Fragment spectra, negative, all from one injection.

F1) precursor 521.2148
strong (>30%): 59.014 [C2H3O2-] 73.029 [C3H5O2-] 101.024 [C4H5O3-]
medium (5-30%): 71.014 [C3H3O2-] 83.014 [C4H3O2-] 89.024 [C3H5O3-] 113.024 [C5H5O3-] 119.035 [C4H7O4-] 149.045 [C5H9O5-] 161.045
weak (<5%): 61.988 78.959 85.029 [C4H5O2-] 131.035 143.034 161.024 179.056 221.066 317.213
Interpretation: Ion formula probably C24H38ClO10-. Energy setting: 27.5.

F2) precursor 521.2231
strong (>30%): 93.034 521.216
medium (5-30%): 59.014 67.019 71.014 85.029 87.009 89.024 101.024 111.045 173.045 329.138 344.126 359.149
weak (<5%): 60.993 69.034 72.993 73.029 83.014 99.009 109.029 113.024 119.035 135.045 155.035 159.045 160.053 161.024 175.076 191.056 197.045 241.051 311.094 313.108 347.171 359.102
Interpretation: Small ions: 113.024 C5H5O3-, 111.045 C6H7O2-, 109.029 C6H5O2-, 101.024 C4H5O3-, 93.034 C6H5O-, 89.024 C3H5O3-, 87.009 C3H3O3-, 85.029 C4H5O2-, 83.014 C4H3O2-, 73.029 C3H5O2-, 72.993 C2HO3-, 71.014 C3H3O2-, 67.019 C4H3O-, 59.014 C2H3O2-. Energy setting: 27.5.

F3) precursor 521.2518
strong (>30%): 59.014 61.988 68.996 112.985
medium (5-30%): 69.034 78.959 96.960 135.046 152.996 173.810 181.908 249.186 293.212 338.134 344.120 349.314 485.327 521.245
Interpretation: Small ions: 69.034 C4H5O-, 59.014 C2H3O2-. Energy setting: 27.5.

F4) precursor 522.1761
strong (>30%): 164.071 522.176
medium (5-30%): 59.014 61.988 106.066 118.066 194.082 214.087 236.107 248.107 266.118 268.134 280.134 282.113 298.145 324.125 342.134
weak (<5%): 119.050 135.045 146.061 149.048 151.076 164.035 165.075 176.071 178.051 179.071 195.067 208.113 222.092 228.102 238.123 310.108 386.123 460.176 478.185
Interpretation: Small ions: 118.066 C8H8N-, 106.066 C7H8N-, 59.014 C2H3O2-. Energy setting: 27.5.

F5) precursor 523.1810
strong (>30%): 68.998 [C3HO2-] 101.024 [C4H5O3-] 111.009 [C5H3O3-] 127.040 [C6H7O3-] 259.097 291.087 361.129
medium (5-30%): 59.014 [C2H3O2-] 67.019 [C4H3O-] 69.034 [C4H5O-] 71.014 [C3H3O2-] 89.024 [C3H5O3-] 95.050 [C6H7O-] 137.061 [C8H9O2-] 139.004 139.040 [C7H7O3-] 143.035 [C6H7O4-] 153.019 [C7H5O4-] 171.030 [C7H7O5-] 292.090
weak (<5%): 95.014 113.024 121.029 125.024 [C6H5O3-] 149.024 223.060 362.132
Interpretation: Ion formula probably C25H31O12-. Class: Prenol lipids. Energy setting: 27.5.

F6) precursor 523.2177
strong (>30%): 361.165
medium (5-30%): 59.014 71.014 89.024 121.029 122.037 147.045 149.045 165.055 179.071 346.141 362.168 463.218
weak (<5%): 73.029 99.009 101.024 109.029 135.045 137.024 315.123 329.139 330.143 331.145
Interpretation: Ion formula C26H35O11-; adduct and structure open. Energy setting: 27.5.

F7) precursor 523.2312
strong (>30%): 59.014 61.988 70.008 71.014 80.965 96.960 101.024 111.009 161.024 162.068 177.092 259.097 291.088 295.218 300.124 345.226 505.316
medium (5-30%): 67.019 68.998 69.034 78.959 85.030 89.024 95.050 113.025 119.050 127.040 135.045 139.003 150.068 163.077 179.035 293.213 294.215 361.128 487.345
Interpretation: Small ions: 113.025 C5H5O3-, 111.009 C5H3O3-, 101.024 C4H5O3-, 95.050 C6H7O-, 89.024 C3H5O3-, 85.030 C4H5O2-, 71.014 C3H3O2-, 69.034 C4H5O-, 67.019 C4H3O-, 59.014 C2H3O2-. Energy setting: 27.5.

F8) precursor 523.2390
strong (>30%): 71.014 [C3H3O2-] 101.024 [C4H5O3-] 331.176 463.218
medium (5-30%): 59.014 [C2H3O2-] 61.988 73.029 [C3H5O2-] 83.014 [C4H3O2-] 85.029 [C4H5O2-] 89.024 [C3H5O3-] 99.009 [C4H3O3-] 113.024 [C5H5O3-] 161.045 [C6H9O5-] 332.180 464.222
weak (<5%): 55.019 57.034 88.988 95.014 [C5H3O2-] 125.024 [C6H5O3-] 143.035 159.030 [C6H7O5-] 291.088
Interpretation: Ion C23H39O13-, likely [M+CH3COO]- of C21H36O11; structure open. Energy setting: 27.5.

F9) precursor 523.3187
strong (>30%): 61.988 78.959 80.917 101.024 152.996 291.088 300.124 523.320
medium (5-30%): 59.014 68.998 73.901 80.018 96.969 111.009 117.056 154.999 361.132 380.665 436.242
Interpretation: Small ions: 117.056 C5H9O3-, 111.009 C5H3O3-, 101.024 C4H5O3-, 59.014 C2H3O2-. Energy setting: 27.5.

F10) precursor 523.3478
strong (>30%): 59.014 [C2H3O2-] 71.014 [C3H3O2-] 463.327
medium (5-30%): 61.988 73.029 [C3H5O2-] 85.029 [C4H5O2-] 89.024 [C3H5O3-] 101.024 [C4H5O3-] 113.024 [C5H5O3-] 119.035 [C4H7O4-] 161.045 [C6H9O5-] 464.331 487.345
weak (<5%): 83.013 99.009 116.981 161.798 172.986 203.070 301.273 384.701
Interpretation: Ion formula C26H51O10-; adduct and structure open. Energy setting: 27.5.

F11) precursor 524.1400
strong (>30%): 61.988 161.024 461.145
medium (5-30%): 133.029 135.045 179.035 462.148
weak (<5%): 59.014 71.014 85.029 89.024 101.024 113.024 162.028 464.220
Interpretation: Candidate ion formulas, none certain: C27H28NO6P2- (92% of fragment height). Energy setting: 27.5.

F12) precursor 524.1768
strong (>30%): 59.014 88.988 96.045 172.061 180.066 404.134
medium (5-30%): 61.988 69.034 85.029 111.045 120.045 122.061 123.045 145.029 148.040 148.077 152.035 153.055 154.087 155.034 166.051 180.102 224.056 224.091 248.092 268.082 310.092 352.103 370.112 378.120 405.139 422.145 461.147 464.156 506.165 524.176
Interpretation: Neutral losses: C2H4O2 to 464.156. Small ions: 148.077 C9H10NO-, 148.040 C8H6NO2-, 123.045 C7H7O2-, 122.061 C7H8NO-, 111.045 C6H7O2-, 96.045 C5H6NO-, 85.029 C4H5O2-, 69.034 C4H5O-, 59.014 C2H3O2-. Energy setting: 27.5.

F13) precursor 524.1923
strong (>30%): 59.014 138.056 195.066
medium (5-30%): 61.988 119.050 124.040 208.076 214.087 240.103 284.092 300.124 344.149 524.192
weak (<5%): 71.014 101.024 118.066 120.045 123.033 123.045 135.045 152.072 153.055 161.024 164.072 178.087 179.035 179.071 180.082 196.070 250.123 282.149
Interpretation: Small ions: 138.056 C7H8NO2-, 124.040 C6H6NO2-, 119.050 C8H7O-, 59.014 C2H3O2-. Energy setting: 27.5.

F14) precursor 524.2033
strong (>30%): 61.988 122.061 [C7H8NO-] 152.072 [C8H10NO2-] 161.024 [C9H5O3-] 283.108 448.187 461.145 492.177 524.203 [C27H30N3O8- (precursor)]
medium (5-30%): 59.014 [C2H3O2-] 71.014 [C3H3O2-] 96.960 107.038 132.045 [C8H6NO-] 133.030 [C8H5O2-] 134.061 [C8H8NO-] 135.045 [C8H7O2-] 160.040 [C9H6NO2-] 190.051 [C10H8NO3-] 239.118 295.108 [C14H17NO6-•] 312.110 [C14H18NO7-] 341.113 464.223 480.213 493.181
weak (<5%): 94.066 119.050 [C8H7O-] 137.024 [C7H5O3-] 158.024 176.035 [C9H6NO3-] 223.087 224.095 284.112 355.129 449.192
Interpretation: Ion formula C27H30N3O8-; adduct and structure open. Class: Tetrapyrroles and derivatives. Energy setting: 27.5.

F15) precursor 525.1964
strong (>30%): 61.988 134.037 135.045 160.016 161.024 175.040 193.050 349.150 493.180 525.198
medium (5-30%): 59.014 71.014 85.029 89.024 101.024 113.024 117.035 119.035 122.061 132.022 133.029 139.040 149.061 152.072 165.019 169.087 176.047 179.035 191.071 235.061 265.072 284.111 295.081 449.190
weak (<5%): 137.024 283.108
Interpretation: Small ions: 122.061 C7H8NO-, 113.024 C5H5O3-, 101.024 C4H5O3-, 89.024 C3H5O3-, 85.029 C4H5O2-, 71.014 C3H3O2-, 59.014 C2H3O2-. Energy setting: 27.5.

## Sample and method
Organism listed for the study: Osmanthus fragrans
Mass spectrometer: Q Exactive
Study: Reference metabolome of Osmanthus fragrans, several tissues, redundant spectra removed
